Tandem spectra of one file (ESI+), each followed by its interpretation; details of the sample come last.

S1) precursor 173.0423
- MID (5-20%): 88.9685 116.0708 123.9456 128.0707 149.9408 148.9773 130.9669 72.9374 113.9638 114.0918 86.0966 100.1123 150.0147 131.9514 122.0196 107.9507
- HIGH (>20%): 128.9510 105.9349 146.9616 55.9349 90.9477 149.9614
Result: No annotation. Observed at 0.3 min.

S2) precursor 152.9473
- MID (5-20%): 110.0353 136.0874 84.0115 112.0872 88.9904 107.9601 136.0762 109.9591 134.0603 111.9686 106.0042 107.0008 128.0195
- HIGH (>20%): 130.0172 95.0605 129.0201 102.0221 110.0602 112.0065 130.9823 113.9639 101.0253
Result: No confident match or formula. Observed at 0.3 min.

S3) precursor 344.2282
- LOW (<5%): 112.0787 65.0945 54.0607 307.0385 81.1114 148.1194 58.0676 97.1112 145.9800 53.0177
- MID (5-20%): 177.1122 [C8H17O4+] 90.0631 185.0697 236.8820 292.0930 179.9205
- HIGH (>20%): 89.0599 [C4H9O2+] 133.0863 [C6H13O3+] 327.2016 [C14H31O8+]
Result: Likely heptaethylene glycol, OCCOCCOCCOCCOCCOCCOCCO (C14H30O8, [M+NH4]+). Likely class: Organooxygen compounds. This scan alone may not settle the call. (p = 0.88). Observed at 2.3 min.
Structure candidates for C14H30O8 [M+NH4]+, most likely first: heptaethylene glycol, OCCOCCOCCOCCOCCOCCOCCO: 0.88; not listed: 0.12

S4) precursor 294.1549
- LOW (<5%): 259.1175 [C12H19O6+] 91.8902 70.0372 162.1860 102.0452 278.1584 198.8658 121.9859
- MID (5-20%): 158.9643 191.0918 [C8H15O5+] 80.9481 88.0475
- HIGH (>20%): 69.0338 [C4H5O+] 87.0442 [C4H7O2+] 90.9767 105.0547 [C4H9O3+] 173.0813 [C8H13O4+] 155.0706 [C8H11O3+]
Result: [M+NH4]+ of C12H20O7; best candidate, uncertain: 3R-[3R-(3R-Hydroxybutyryloxy)-butyryloxy)buteric acid, CC(O)CC(=O)OC(C)CC(=O)OC(C)CC(=O)O. (p = 0.68). Observed at 2.9 min.
Structure candidates for C12H20O7 [M+NH4]+, most likely first: 3R-[3R-(3R-Hydroxybutyryloxy)-butyryloxy)buteric acid, CC(O)CC(=O)OC(C)CC(=O)OC(C)CC(=O)O: 0.68; 2-[3-(4-hydroxybutanoyloxy)butanoyloxy]butanoic acid, CCC(OC(=O)CC(C)OC(=O)CCCO)C(=O)O: 0.04; not listed: 0.28

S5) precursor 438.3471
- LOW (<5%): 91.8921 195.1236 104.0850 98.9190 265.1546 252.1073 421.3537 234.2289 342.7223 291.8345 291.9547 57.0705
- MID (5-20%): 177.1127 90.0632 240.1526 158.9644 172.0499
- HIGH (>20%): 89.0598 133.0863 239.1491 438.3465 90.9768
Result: Small ions: 133.0863 C6H13O3+, 89.0598 C4H9O2+. Possible markers: 133.0863 (polyethylene glycol unit), 89.0598 (polyethylene glycol unit). Observed at 6.6 min.

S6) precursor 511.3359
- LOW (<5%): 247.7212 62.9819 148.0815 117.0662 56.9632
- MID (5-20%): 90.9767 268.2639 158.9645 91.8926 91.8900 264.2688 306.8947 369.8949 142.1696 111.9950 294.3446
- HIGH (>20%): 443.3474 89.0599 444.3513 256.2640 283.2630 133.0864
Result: Small ions: 133.0864 C6H13O3+, 89.0599 C4H9O2+. Possible markers: 133.0864 (polyethylene glycol unit), 89.0599 (polyethylene glycol unit). Observed at 7.1 min.

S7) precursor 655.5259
- MID (5-20%): 81.0703 [C6H9+] 233.2273 [C17H29+] 326.2708 [C19H36NO3+] 95.0857 [C7H11+] 309.2628 298.2743 [C18H36NO2+] 109.1015 [C8H13+] 251.2377 [C17H31O+] 413.3017 [C22H41N2O5+] 88.0396 [C3H6NO2+] 116.0346 [C4H6NO3+] 121.1016 [C9H13+] 137.1330 [C10H17+] 83.0858 [C6H11+] 91.8923
- HIGH (>20%): 145.0611 [C5H9N2O3+] 106.0501 [C3H8NO3+] 308.2588 [C19H34NO2+] 280.2641 [C18H34NO+] 60.0449 [C2H6NO+] 395.2914 [C22H39N2O4+] 97.1012 [C7H13+]
Result: Ion C37H71N2O7+, likely [M+H]+ of C37H70N2O7; structure open. (p = 0.99). Observed at 7.2 min.
Structure candidates for C37H70N2O7 [M+H]+, most likely first: CC(C)CCCCCCCCCCCC(=O)OC(CCCCCCCCCCCC(C)C)CC(=O)NCC(=O)NC(CO)C(=O)O: 0.30; NAGlySer 15:0/17:0, CCCCCCCCCCCCCCC(=O)OC(CCCCCCCC)CCCCCCCC(=O)NCC(=O)NC(CO)C(=O)O: 0.03; not listed: 0.67

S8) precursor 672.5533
- MID (5-20%): 309.2623 97.1013 [C7H13+] 233.2267 [C17H29+] 413.3017 [C22H41N2O5+] 330.2644 [C18H36NO4+] 326.2691 [C19H36NO3+] 111.1171 [C8H15+] 251.2374 [C17H31O+] 95.0856 [C7H11+] 83.0858 [C6H11+] 357.2781 81.0702 [C6H9+] 135.1175 [C10H15+] 59.0496 [C3H7O+] 69.0703 [C5H9+] 281.2675
- HIGH (>20%): 308.2585 [C19H34NO2+] 145.0611 [C5H9N2O3+] 106.0500 [C3H8NO3+] 280.2633 [C18H34NO+] 60.0449 [C2H6NO+] 395.2916
Result: Tentatively CC(C)CCCCCCCCCCCC(=O)OC(CCCCCCCCCCCC(C)C)CC(=O)NCC(=O)NC(CO)C(=O)O or a related isomer (C37H70N2O7, [M+NH4]+). Likely class: Carboxylic acids and derivatives. (p = 0.52). Observed at 7.3 min.
Structure candidates for C37H70N2O7 [M+NH4]+, most likely first: CC(C)CCCCCCCCCCCC(=O)OC(CCCCCCCCCCCC(C)C)CC(=O)NCC(=O)NC(CO)C(=O)O: 0.20; not listed: 0.80

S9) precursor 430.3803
- LOW (<5%): 136.0887 163.1119 177.0914 57.0704 119.0858 149.0963 206.1260 71.0858 85.1013 137.0966 191.1068 90.9767 121.0651 219.1382 109.1012
- MID (5-20%): 205.1227 166.0944
- HIGH (>20%): 165.0914 430.3808 164.0835
Result: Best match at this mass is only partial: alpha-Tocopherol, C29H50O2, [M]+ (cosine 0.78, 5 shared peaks). Observed at 7.6 min.

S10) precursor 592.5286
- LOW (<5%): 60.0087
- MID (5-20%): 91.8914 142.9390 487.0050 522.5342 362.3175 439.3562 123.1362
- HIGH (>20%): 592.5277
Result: The ion is C35H71NNaO4+. This ion alone may not settle the call. Observed at 7.8 min.

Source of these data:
Mass spectrometer: Q Exactive
Sample: a blank or control run
Study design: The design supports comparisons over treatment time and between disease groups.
Dataset: Untargeted Metabolomics Samples UCSD
Tags: untargeted metabolomics, LCMS
